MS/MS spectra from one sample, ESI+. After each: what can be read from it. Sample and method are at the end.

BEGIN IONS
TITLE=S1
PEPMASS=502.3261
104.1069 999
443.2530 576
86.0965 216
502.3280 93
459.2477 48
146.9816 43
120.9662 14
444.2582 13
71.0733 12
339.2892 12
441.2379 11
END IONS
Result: C24H50NNaO6P+; most likely C24H50NO6P as [M+Na]+. No structure assigned. Likely class: Glycerophospholipids. (p = 1.00). Retention time: 6.5 min.
Annotated peaks: m/z 502.3280 C24H50NNaO6P+ (precursor); m/z 443.2530 C21H41NaO6P+ (C3H9N lost); m/z 146.9816 C2H5NaO4P+; m/z 104.1069 C5H14NO+; m/z 86.0965 C5H12N+

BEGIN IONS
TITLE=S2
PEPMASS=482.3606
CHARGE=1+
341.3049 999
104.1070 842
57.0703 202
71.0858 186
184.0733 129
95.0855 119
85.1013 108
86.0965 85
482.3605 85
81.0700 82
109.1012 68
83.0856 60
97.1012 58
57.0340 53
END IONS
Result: A weak lead: LPC O-16:0, C24H52NO6P, [M+H]+. (p = 0.62). Retention time: 6.7 min.
Annotated peaks: m/z 482.3605 C24H53NO6P+ (precursor); m/z 341.3049 C21H41O3+; m/z 184.0733 C5H15NO4P+; m/z 109.1012 C8H13+; m/z 104.1070 C5H14NO+; m/z 97.1012 C7H13+; m/z 95.0855 C7H11+; m/z 86.0965 C5H12N+; m/z 85.1013 C6H13+; m/z 83.0856 C6H11+; m/z 81.0700 C6H9+; m/z 71.0858 C5H11+; m/z 57.0703 C4H9+; m/z 57.0340 C3H5O+

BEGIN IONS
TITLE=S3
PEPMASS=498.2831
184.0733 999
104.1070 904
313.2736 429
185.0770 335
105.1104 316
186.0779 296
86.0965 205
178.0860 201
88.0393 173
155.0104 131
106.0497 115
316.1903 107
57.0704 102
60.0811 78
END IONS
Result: Likely the lipid LPS 16:0 (C22H44NO9P, [M+H]+). A better scan would help confirm this. (p = 0.79). Retention time: 6.4 min.
Annotated peaks: m/z 316.1903 C19H26NO3+; m/z 313.2736 C19H37O3+; m/z 184.0733 C5H15NO4P+; m/z 178.0860 C10H12NO2+; m/z 155.0104 C3H8O5P+; m/z 106.0497 C3H8NO3+; m/z 104.1070 C5H14NO+; m/z 88.0393 C3H6NO2+; m/z 86.0965 C5H12N+; m/z 60.0811 C3H10N+; m/z 57.0704 C4H9+

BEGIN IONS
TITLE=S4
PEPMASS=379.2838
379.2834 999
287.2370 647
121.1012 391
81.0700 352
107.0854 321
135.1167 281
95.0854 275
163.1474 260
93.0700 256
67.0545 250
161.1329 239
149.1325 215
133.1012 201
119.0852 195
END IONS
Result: C23H39O4+; most likely C23H38O4 as [M+H]+. No structure assigned. Likely class: Glycerolipids. (p = 0.96). Retention time: 7.2 min.
Annotated peaks: m/z 379.2834 C23H39O4+ (precursor); m/z 287.2370 C20H31O+ (C3H8O3 lost); m/z 163.1474 C12H19+; m/z 161.1329 C12H17+; m/z 149.1325 C11H17+; m/z 135.1167 C10H15+; m/z 133.1012 C10H13+; m/z 121.1012 C9H13+; m/z 119.0852 C9H11+; m/z 107.0854 C8H11+; m/z 95.0854 C7H11+; m/z 93.0700 C7H9+; m/z 81.0700 C6H9+; m/z 67.0545 C5H7+

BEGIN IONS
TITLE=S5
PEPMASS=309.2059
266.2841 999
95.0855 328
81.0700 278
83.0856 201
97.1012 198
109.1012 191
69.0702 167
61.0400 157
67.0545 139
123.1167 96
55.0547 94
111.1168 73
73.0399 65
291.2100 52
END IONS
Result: Best ion formula, uncertain: C18H29O4+. (p = 0.55). Retention time: 6.9 min.
Candidates for C18H28O4 [M+H]+, with the chance of each: 4-hydroxy-6-(4-methyl-2-oxododecyl)pyran-2-one, CCCCCCCCC(C)CC(=O)Cc1cc(O)cc(=O)o1, p=0.32; 4-hydroxy-6-(2-oxotridecyl)pyran-2-one, CCCCCCCCCCCC(=O)Cc1cc(O)cc(=O)o1, p=0.05; not listed, p=0.63
Annotated peaks: m/z 123.1167 C9H15+; m/z 111.1168 C8H15+; m/z 109.1012 C8H13+; m/z 97.1012 C7H13+; m/z 95.0855 C7H11+; m/z 83.0856 C6H11+; m/z 81.0700 C6H9+; m/z 69.0702 C5H9+; m/z 67.0545 C5H7+; m/z 55.0547 C4H7+

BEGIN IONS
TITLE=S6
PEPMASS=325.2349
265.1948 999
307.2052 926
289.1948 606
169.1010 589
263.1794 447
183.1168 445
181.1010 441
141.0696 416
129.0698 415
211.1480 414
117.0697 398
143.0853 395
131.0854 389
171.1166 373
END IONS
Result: Best ion formula, uncertain: C17H34NaO4+. This ion alone may not settle the call. Retention time: 7.1 min.

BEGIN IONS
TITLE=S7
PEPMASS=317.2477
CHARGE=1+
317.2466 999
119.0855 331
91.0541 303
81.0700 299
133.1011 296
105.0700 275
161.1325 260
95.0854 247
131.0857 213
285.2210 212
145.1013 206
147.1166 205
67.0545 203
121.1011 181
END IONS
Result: A weak lead: FA 20:5 methyl ester, C21H32O2, [M+H]+. (p = 0.58). Retention time: 7.2 min.
Annotated peaks: m/z 317.2466 C21H33O2+ (precursor); m/z 285.2210 C20H29O+ (CH4O lost); m/z 161.1325 C12H17+; m/z 147.1166 C11H15+; m/z 145.1013 C11H13+; m/z 133.1011 C10H13+; m/z 131.0857 C10H11+; m/z 121.1011 C9H13+; m/z 119.0855 C9H11+; m/z 105.0700 C8H9+; m/z 95.0854 C7H11+; m/z 91.0541 C7H7+; m/z 81.0700 C6H9+; m/z 67.0545 C5H7+

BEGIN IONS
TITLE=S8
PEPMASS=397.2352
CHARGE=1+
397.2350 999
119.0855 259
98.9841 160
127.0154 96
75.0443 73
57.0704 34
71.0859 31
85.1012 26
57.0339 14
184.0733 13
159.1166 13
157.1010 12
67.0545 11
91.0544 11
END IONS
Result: Best ion formula, uncertain: C23H34NaO4+. (p = 0.55). Retention time: 6.6 min.
Annotated peaks: m/z 397.2350 C23H34NaO4+ (precursor); m/z 159.1166 C12H15+; m/z 157.1010 C12H13+; m/z 127.0154 C7H4NaO+; m/z 119.0855 C9H11+; m/z 91.0544 C7H7+; m/z 85.1012 C6H13+; m/z 75.0443 C3H7O2+; m/z 71.0859 C5H11+; m/z 67.0545 C5H7+; m/z 57.0704 C4H9+; m/z 57.0339 C3H5O+

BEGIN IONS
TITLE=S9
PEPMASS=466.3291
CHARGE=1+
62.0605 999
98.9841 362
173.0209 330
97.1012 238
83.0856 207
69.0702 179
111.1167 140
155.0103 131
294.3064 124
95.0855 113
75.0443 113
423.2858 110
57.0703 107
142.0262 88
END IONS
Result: C23H49NO6P+; most likely C23H48NO6P as [M+H]+. No structure assigned. Likely class: Glycerophospholipids. (p = 0.97). Retention time: 6.5 min.
Annotated peaks: m/z 423.2858 C21H44O6P+ (C2H5N lost); m/z 173.0209 C3H10O6P+; m/z 155.0103 C3H8O5P+; m/z 142.0262 C2H9NO4P+; m/z 111.1167 C8H15+; m/z 98.9841 H4O4P+; m/z 97.1012 C7H13+; m/z 95.0855 C7H11+; m/z 83.0856 C6H11+; m/z 75.0443 C3H7O2+; m/z 69.0702 C5H9+; m/z 62.0605 C2H8NO+; m/z 57.0703 C4H9+

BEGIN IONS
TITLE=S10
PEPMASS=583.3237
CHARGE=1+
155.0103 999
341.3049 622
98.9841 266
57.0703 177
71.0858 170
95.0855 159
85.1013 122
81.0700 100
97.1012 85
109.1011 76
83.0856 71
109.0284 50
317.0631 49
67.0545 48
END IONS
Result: Likely the lipid LPI 18:0 (C27H53O12P, [M+H-H2O]+). (p = 0.81). Retention time: 6.7 min.
Annotated peaks: m/z 341.3049 C21H41O3+; m/z 317.0631 C9H18O10P+; m/z 155.0103 C3H8O5P+; m/z 109.1011 C8H13+; m/z 109.0284 C6H5O2+; m/z 98.9841 H4O4P+; m/z 97.1012 C7H13+; m/z 95.0855 C7H11+; m/z 85.1013 C6H13+; m/z 83.0856 C6H11+; m/z 81.0700 C6H9+; m/z 71.0858 C5H11+; m/z 67.0545 C5H7+; m/z 57.0703 C4H9+

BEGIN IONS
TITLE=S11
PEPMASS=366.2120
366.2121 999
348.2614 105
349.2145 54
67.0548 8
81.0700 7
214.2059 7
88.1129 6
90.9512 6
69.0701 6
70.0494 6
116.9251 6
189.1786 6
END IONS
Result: Low-mass fragments fit 81.0700 C6H9+, 69.0701 C5H9+, 67.0548 C5H7+. Retention time: 6.6 min.

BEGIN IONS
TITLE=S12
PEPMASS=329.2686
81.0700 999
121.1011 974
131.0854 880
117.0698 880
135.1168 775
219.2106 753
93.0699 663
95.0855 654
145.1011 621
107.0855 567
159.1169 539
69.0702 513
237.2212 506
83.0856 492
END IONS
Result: A weak lead: MG 16:1, C19H36O4, [M+H]+. (p = 0.56). Retention time: 7.2 min.
Annotated peaks: m/z 237.2212 C16H29O+ (C3H8O3 lost); m/z 219.2106 C16H27+; m/z 159.1169 C12H15+; m/z 145.1011 C11H13+; m/z 135.1168 C10H15+; m/z 131.0854 C10H11+; m/z 121.1011 C9H13+; m/z 117.0698 C9H9+; m/z 107.0855 C8H11+; m/z 95.0855 C7H11+; m/z 93.0699 C7H9+; m/z 83.0856 C6H11+; m/z 81.0700 C6H9+; m/z 69.0702 C5H9+

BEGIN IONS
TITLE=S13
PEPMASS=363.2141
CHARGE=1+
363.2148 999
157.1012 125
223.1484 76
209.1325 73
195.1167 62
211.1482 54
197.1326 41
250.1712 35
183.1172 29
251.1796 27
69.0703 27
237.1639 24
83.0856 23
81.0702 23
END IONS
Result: C19H32NaO5+; most likely C19H32O5 as [M+Na]+. No structure assigned. This ion alone may not settle the call. (p = 0.75). Retention time: 6.9 min.
Annotated peaks: m/z 363.2148 C19H32NaO5+ (precursor); m/z 237.1639 C18H21+; m/z 223.1484 C17H19+; m/z 211.1482 C16H19+; m/z 209.1325 C16H17+; m/z 197.1326 C15H17+; m/z 195.1167 C15H15+; m/z 183.1172 C14H15+; m/z 157.1012 C12H13+; m/z 83.0856 C6H11+; m/z 81.0702 C6H9+; m/z 69.0703 C5H9+

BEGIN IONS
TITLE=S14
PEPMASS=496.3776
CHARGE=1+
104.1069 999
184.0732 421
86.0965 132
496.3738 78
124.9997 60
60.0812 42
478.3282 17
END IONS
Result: Likely the lipid LPC O-17:0 (C25H54NO6P, [M+H]+). (p = 0.80). Retention time: 6.7 min.
Annotated peaks: m/z 496.3738 C25H55NO6P+ (precursor); m/z 184.0732 C5H15NO4P+; m/z 124.9997 C2H6O4P+; m/z 104.1069 C5H14NO+; m/z 86.0965 C5H12N+; m/z 60.0812 C3H10N+

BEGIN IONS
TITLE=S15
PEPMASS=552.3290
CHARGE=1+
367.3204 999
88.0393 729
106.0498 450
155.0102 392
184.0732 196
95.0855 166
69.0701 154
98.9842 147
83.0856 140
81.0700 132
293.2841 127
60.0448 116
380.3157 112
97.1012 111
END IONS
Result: A weak lead: LPS 20:1, C26H50NO9P, [M+H]+. (p = 0.59). Retention time: 6.9 min.
Annotated peaks: m/z 380.3157 C23H42NO3+; m/z 367.3204 C23H43O3+; m/z 293.2841 C20H37O+; m/z 184.0732 C5H15NO4P+; m/z 155.0102 C3H8O5P+; m/z 106.0498 C3H8NO3+; m/z 98.9842 H4O4P+; m/z 97.1012 C7H13+; m/z 95.0855 C7H11+; m/z 88.0393 C3H6NO2+; m/z 83.0856 C6H11+; m/z 81.0700 C6H9+; m/z 69.0701 C5H9+; m/z 60.0448 C2H6NO+

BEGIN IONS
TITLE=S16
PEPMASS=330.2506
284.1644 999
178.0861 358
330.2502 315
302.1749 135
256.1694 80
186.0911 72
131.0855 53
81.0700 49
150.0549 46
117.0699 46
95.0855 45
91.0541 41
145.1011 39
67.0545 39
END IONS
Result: Best ion formula, uncertain: C22H33O2+. The selected precursor is its M+1 isotope peak. Retention time: 6.7 min.

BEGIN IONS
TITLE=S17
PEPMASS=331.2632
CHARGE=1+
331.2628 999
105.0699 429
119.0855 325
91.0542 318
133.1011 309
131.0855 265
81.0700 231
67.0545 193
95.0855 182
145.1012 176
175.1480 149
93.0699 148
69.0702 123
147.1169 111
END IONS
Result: C22H35O2+; most likely C22H34O2 as [M+H]+. No structure assigned. (p = 0.81). Retention time: 7.1 min.
Annotated peaks: m/z 331.2628 C22H35O2+ (precursor); m/z 175.1480 C13H19+; m/z 147.1169 C11H15+; m/z 145.1012 C11H13+; m/z 133.1011 C10H13+; m/z 131.0855 C10H11+; m/z 119.0855 C9H11+; m/z 105.0699 C8H9+; m/z 95.0855 C7H11+; m/z 93.0699 C7H9+; m/z 91.0542 C7H7+; m/z 81.0700 C6H9+; m/z 69.0702 C5H9+; m/z 67.0545 C5H7+

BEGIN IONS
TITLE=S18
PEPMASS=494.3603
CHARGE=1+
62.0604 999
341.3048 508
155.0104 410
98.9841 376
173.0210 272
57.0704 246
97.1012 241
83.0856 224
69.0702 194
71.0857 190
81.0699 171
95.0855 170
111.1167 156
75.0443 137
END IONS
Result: A weak lead: LPE O-20:1, C25H52NO6P, [M+H]+. (p = 0.68). Retention time: 7.1 min.
Annotated peaks: m/z 341.3048 C21H41O3+; m/z 173.0210 C3H10O6P+; m/z 155.0104 C3H8O5P+; m/z 111.1167 C8H15+; m/z 98.9841 H4O4P+; m/z 97.1012 C7H13+; m/z 95.0855 C7H11+; m/z 83.0856 C6H11+; m/z 81.0699 C6H9+; m/z 75.0443 C3H7O2+; m/z 71.0857 C5H11+; m/z 69.0702 C5H9+; m/z 62.0604 C2H8NO+; m/z 57.0704 C4H9+

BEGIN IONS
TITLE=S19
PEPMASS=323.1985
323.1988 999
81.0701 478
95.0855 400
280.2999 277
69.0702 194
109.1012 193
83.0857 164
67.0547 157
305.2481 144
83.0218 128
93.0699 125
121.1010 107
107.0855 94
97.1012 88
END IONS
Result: Best ion formula, uncertain: C20H28NaO2+. (p = 0.66). Retention time: 7.2 min.
Annotated peaks: m/z 323.1988 C20H28NaO2+ (precursor); m/z 121.1010 C9H13+; m/z 109.1012 C8H13+; m/z 107.0855 C8H11+; m/z 97.1012 C7H13+; m/z 95.0855 C7H11+; m/z 93.0699 C7H9+; m/z 83.0857 C6H11+; m/z 81.0701 C6H9+; m/z 69.0702 C5H9+; m/z 67.0547 C5H7+

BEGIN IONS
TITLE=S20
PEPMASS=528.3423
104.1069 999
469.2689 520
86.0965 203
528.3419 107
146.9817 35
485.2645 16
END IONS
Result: Likely the lipid LPC O-18:2 (C26H52NO6P, [M+Na]+). (p = 0.83). Retention time: 6.7 min.
Annotated peaks: m/z 528.3419 C26H52NNaO6P+ (precursor); m/z 469.2689 C23H43NaO6P+ (C3H9N lost); m/z 104.1069 C5H14NO+; m/z 86.0965 C5H12N+

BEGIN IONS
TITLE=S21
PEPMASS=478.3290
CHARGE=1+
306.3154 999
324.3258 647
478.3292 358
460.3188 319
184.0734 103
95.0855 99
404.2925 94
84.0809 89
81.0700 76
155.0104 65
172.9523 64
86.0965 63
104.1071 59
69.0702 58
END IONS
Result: Likely the lipid LPE O-19:2 (C24H48NO6P, [M+H]+). (p = 0.89). Retention time: 6.9 min.
Annotated peaks: m/z 478.3292 C24H49NO6P+ (precursor); m/z 460.3188 C24H47NO5P+ (H2O lost); m/z 404.2925 C21H43NO4P+ (C3H6O2 lost); m/z 324.3258 C21H42NO+; m/z 306.3154 C21H40N+; m/z 184.0734 C5H15NO4P+; m/z 155.0104 C3H8O5P+; m/z 104.1071 C5H14NO+; m/z 95.0855 C7H11+; m/z 86.0965 C5H12N+; m/z 84.0809 C5H10N+; m/z 81.0700 C6H9+; m/z 69.0702 C5H9+

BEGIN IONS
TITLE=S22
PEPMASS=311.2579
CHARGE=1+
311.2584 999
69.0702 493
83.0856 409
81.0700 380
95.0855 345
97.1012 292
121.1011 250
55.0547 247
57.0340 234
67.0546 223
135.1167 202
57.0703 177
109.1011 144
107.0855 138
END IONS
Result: A weak lead: MG 16:1, C19H36O4, [M+H-H2O]+. (p = 0.53). Retention time: 7.1 min.
Annotated peaks: m/z 311.2584 C19H35O3+ (precursor); m/z 135.1167 C10H15+; m/z 121.1011 C9H13+; m/z 109.1011 C8H13+; m/z 107.0855 C8H11+; m/z 97.1012 C7H13+; m/z 95.0855 C7H11+; m/z 83.0856 C6H11+; m/z 81.0700 C6H9+; m/z 69.0702 C5H9+; m/z 67.0546 C5H7+; m/z 57.0703 C4H9+; m/z 57.0340 C3H5O+; m/z 55.0547 C4H7+

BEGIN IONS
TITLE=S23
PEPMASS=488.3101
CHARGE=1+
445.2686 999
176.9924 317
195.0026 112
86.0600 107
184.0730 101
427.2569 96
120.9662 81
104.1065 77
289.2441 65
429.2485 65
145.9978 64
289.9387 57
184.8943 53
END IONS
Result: Likely the lipid LPE O-18:1 (C23H48NO6P, [M+Na]+). (p = 0.70). Retention time: 7.1 min.
Annotated peaks: m/z 445.2686 C21H43NaO6P+ (C2H5N lost); m/z 427.2569 C21H41NaO5P+ (C2H7NO lost); m/z 195.0026 C3H9NaO6P+; m/z 176.9924 C3H7NaO5P+; m/z 145.9978 C2H6NNaO3P+; m/z 104.1065 C5H14NO+; m/z 86.0600 C4H8NO+

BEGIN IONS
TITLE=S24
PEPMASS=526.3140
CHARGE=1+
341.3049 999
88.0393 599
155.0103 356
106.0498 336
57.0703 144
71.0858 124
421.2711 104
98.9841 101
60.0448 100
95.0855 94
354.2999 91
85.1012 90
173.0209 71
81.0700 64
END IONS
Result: A weak lead: LPS 18:0, C24H48NO9P, [M+H]+. (p = 0.70). Retention time: 6.7 min.
Annotated peaks: m/z 421.2711 C21H42O6P+; m/z 354.2999 C21H40NO3+; m/z 341.3049 C21H41O3+; m/z 173.0209 C3H10O6P+; m/z 155.0103 C3H8O5P+; m/z 106.0498 C3H8NO3+; m/z 98.9841 H4O4P+; m/z 95.0855 C7H11+; m/z 88.0393 C3H6NO2+; m/z 85.1012 C6H13+; m/z 81.0700 C6H9+; m/z 71.0858 C5H11+; m/z 60.0448 C2H6NO+; m/z 57.0703 C4H9+

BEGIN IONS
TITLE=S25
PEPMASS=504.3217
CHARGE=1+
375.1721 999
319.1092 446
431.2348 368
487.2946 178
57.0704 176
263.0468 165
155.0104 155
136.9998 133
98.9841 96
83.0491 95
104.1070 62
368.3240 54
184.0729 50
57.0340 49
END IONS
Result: [M+NH4]+ of C29H43O4P; best candidate, uncertain: CC(C)(C)c1cc2c(c(C(C)(C)C)c1)OP(=O)(O)Oc1c(cc(C(C)(C)C)cc1C(C)(C)C)C2. (p = 0.60). Retention time: 7.3 min.
Candidates for C29H43O4P [M+NH4]+, with the chance of each: CC(C)(C)c1cc2c(c(C(C)(C)C)c1)OP(=O)(O)Oc1c(cc(C(C)(C)C)cc1C(C)(C)C)C2, p=0.60; not listed, p=0.40
Annotated peaks: m/z 431.2348 C25H36O4P+ (C4H11N lost); m/z 375.1721 C21H28O4P+; m/z 319.1092 C17H20O4P+; m/z 263.0468 C13H12O4P+; m/z 184.0729 C5H15NO4P+; m/z 136.9998 C3H6O4P+; m/z 98.9841 H4O4P+; m/z 83.0491 C5H7O+; m/z 57.0704 C4H9+; m/z 57.0340 C3H5O+

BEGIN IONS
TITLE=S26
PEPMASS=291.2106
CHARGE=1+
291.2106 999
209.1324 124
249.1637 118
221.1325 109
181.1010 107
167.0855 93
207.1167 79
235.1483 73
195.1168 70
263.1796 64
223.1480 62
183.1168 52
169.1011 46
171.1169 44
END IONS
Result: Best ion formula, uncertain: C22H27+. (p = 0.78). Retention time: 6.6 min.
Annotated peaks: m/z 291.2106 C22H27+ (precursor); m/z 263.1796 C20H23+ (C2H4 lost); m/z 249.1637 C19H21+ (C3H6 lost); m/z 235.1483 C18H19+ (C4H8 lost); m/z 223.1480 C17H19+ (C5H8 lost); m/z 221.1325 C17H17+ (C5H10 lost); m/z 209.1324 C16H17+ (C6H10 lost); m/z 207.1167 C16H15+ (C6H12 lost); m/z 195.1168 C15H15+ (C7H12 lost); m/z 183.1168 C14H15+; m/z 181.1010 C14H13+; m/z 171.1169 C13H15+; m/z 169.1011 C13H13+; m/z 167.0855 C13H11+

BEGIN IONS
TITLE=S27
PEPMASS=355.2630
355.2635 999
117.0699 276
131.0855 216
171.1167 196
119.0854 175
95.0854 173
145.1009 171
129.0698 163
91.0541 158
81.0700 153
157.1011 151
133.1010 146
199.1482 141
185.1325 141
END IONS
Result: Composition C24H35O2+; not identified further. (p = 0.99). Retention time: 6.9 min.
Annotated peaks: m/z 355.2635 C24H35O2+ (precursor); m/z 199.1482 C15H19+; m/z 185.1325 C14H17+; m/z 171.1167 C13H15+; m/z 157.1011 C12H13+; m/z 145.1009 C11H13+; m/z 133.1010 C10H13+; m/z 131.0855 C10H11+; m/z 129.0698 C10H9+; m/z 119.0854 C9H11+; m/z 117.0699 C9H9+; m/z 95.0854 C7H11+; m/z 91.0541 C7H7+; m/z 81.0700 C6H9+

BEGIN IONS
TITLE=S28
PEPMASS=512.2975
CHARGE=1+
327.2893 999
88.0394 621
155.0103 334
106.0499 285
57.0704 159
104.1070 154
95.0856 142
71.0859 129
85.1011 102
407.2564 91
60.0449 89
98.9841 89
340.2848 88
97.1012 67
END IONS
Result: A weak lead: LPS 17:0, C23H46NO9P, [M+H]+. (p = 0.58). Retention time: 6.4 min.
Annotated peaks: m/z 407.2564 C20H40O6P+; m/z 340.2848 C20H38NO3+; m/z 327.2893 C20H39O3+; m/z 155.0103 C3H8O5P+; m/z 106.0499 C3H8NO3+; m/z 104.1070 C5H14NO+; m/z 98.9841 H4O4P+; m/z 97.1012 C7H13+; m/z 95.0856 C7H11+; m/z 88.0394 C3H6NO2+; m/z 85.1011 C6H13+; m/z 71.0859 C5H11+; m/z 60.0449 C2H6NO+; m/z 57.0704 C4H9+

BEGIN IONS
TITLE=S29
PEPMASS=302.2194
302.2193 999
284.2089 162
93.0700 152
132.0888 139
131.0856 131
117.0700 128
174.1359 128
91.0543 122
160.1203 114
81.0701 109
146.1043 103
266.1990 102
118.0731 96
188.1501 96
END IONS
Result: Composition C20H29O2+; not identified further. The selected precursor is its M+1 isotope peak. Retention time: 6.7 min.

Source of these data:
Source given for the study: environmental samples
MS platform: Q Exactive
Method: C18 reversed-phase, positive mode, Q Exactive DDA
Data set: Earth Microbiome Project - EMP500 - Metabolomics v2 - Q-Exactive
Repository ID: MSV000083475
